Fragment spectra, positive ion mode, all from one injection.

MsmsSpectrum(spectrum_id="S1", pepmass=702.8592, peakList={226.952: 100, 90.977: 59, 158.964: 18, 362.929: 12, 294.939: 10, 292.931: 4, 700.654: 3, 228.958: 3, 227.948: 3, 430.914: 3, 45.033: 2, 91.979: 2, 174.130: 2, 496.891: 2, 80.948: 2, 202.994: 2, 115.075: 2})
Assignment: Likely salt cluster ion: C7H14O21P2Na9+. This scan alone may not settle the call. Confidence 0.80. Elutes at 1389 s.

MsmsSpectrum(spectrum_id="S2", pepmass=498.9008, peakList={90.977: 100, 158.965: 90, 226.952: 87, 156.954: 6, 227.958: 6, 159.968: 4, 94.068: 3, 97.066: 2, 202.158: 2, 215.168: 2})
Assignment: Likely salt cluster ion: C7H3O10F6Na6+. Confidence 0.96. Elutes at 1389 s.

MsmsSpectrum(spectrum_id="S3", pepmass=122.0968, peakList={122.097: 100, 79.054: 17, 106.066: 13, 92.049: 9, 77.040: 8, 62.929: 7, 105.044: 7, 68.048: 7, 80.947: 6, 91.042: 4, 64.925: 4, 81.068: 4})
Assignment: Composition C8H12N+; not identified further. Elutes at 1389 s.

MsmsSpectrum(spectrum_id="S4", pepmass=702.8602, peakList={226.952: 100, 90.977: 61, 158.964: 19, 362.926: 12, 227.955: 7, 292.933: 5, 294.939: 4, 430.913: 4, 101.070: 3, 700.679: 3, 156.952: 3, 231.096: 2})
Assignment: Likely salt cluster ion: C7H14O21P2Na9+. This scan alone may not settle the call. Confidence 0.80. Elutes at 1390 s.

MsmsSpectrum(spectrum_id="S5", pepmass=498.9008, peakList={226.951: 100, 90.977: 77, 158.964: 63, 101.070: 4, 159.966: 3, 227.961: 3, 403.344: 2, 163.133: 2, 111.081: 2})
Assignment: Likely salt cluster ion: C7H3O10F6Na6+. Confidence 0.96. Elutes at 1390 s.

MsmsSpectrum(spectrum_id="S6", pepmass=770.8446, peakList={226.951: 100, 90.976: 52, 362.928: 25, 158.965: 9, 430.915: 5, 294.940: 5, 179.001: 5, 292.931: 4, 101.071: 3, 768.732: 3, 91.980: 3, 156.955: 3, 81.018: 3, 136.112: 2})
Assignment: Likely salt cluster ion: C8H15O23P2Na10+. Confidence 0.74. Elutes at 1390 s.

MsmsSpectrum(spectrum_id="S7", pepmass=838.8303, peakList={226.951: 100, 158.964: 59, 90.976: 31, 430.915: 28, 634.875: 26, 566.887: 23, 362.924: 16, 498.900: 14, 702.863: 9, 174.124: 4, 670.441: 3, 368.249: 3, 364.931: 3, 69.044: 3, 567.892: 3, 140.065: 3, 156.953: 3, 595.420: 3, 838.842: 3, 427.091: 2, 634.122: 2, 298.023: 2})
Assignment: Likely salt cluster ion: C9H16O25P2Na11+. Confidence 0.66. Elutes at 1391 s.

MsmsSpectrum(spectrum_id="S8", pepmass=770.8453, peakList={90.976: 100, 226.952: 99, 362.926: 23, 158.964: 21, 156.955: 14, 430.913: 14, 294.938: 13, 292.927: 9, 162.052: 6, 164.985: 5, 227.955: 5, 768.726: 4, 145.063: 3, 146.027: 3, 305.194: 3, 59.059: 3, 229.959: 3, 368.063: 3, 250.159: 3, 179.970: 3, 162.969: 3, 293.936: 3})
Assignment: Likely salt cluster ion: C8H15O23P2Na10+. Confidence 0.74. Elutes at 1391 s.

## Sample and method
Organism: Pseudomonas aeruginosa
Mass spectrometer: timsTOF Pro
Study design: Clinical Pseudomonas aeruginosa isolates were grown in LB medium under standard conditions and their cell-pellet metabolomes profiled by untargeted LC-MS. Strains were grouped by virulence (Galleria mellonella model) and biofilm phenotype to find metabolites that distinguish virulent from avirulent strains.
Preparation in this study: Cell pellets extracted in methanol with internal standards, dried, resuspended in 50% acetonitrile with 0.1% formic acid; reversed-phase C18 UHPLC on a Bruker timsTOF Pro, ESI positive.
Strain: isolate F1764
Extract: methanol
Time: grown to OD600 about 2
Method: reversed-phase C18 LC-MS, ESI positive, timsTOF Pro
Medium: LB medium
Material: bacterial cell pellet
Project: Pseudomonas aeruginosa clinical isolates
Tags: Pseudomonas aeruginosa
